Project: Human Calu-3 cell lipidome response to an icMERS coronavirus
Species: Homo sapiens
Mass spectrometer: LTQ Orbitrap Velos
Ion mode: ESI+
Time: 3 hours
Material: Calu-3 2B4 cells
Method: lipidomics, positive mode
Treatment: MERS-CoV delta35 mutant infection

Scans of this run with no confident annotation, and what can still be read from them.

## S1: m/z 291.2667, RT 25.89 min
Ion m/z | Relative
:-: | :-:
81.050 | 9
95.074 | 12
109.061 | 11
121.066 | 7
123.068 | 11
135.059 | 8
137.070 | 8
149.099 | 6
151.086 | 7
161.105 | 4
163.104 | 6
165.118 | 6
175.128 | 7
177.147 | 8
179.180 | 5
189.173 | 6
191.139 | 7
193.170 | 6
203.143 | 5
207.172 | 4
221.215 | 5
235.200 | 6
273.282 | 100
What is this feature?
Ion formula probably C20H35O+. This scan alone may not settle the call. Some main peaks are unassigned, so the spectrum may be mixed.

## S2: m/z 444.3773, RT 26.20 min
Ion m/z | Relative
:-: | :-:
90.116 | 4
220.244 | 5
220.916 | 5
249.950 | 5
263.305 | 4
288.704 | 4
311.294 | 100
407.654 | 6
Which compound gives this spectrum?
Tentative formulas, best first: C24H50N3O4+ (40% of fragment height).

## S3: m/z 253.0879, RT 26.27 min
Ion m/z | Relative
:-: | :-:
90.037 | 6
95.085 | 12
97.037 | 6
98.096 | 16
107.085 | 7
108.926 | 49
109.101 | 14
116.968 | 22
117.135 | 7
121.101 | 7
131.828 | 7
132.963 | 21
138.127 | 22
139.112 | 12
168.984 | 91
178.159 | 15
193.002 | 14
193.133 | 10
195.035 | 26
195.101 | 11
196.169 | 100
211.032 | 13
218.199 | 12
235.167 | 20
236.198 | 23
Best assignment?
Fragments with one fitting formula: 139.112 C9H15O+, 121.101 C9H13+, 109.101 C8H13+, 107.085 C8H11+, 95.085 C7H11+.

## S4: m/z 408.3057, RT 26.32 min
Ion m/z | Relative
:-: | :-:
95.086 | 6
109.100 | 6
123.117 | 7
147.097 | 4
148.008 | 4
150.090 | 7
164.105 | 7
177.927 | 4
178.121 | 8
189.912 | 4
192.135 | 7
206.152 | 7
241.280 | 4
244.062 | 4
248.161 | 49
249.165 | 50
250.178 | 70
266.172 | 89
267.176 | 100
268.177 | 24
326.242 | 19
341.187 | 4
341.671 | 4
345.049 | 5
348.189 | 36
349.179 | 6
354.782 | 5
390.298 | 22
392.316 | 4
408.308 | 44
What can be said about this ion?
Fragments with one fitting formula: 123.117 C9H15+, 95.086 C7H11+.

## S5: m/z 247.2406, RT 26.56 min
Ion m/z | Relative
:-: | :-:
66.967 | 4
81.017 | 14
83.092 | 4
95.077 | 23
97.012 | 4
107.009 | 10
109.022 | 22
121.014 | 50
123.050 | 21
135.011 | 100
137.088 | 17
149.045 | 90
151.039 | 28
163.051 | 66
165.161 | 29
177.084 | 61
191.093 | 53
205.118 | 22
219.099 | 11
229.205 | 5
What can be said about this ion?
The ion is C18H31+. This scan alone may not settle the call. Some main peaks are unassigned, so the spectrum may be mixed.

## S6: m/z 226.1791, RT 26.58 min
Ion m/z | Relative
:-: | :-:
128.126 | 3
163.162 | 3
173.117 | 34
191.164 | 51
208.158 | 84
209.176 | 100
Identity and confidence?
Ion formula probably C13H24NO2+. This scan alone may not settle the call. Some main peaks are unassigned, so the spectrum may be mixed.

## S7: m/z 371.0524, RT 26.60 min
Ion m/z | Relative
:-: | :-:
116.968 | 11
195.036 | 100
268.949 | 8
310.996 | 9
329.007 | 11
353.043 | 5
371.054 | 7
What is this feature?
Likely metal adduct ion.

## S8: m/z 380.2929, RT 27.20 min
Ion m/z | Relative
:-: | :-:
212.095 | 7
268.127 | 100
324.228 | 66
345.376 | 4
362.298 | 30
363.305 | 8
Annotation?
The ion is C26H38NO+. This scan alone may not settle the call. Some main peaks are unassigned, so the spectrum may be mixed.
